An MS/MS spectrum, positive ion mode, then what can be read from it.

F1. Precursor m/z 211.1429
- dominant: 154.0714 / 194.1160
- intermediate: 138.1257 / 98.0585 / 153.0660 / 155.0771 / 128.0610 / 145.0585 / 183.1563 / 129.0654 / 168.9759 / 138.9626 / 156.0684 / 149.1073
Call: Likely formula C11H18N2O2 ([M+H]+, ion C11H19N2O2+). Much of the strong signal is not assigned to this ion. RT 162 s.

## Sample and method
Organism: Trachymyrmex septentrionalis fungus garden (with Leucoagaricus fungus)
MS platform: maXis
Study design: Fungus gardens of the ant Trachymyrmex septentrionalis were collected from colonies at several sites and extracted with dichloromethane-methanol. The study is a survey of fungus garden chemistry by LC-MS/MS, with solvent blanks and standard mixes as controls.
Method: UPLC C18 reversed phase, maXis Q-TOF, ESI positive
Health: healthy
Latitude and longitude as deposited: 34.39 N, 79.00 W
Setting: North Carolina (colony collection site)
Extract: dichloromethane-methanol 2:1
Material: fungus garden
Data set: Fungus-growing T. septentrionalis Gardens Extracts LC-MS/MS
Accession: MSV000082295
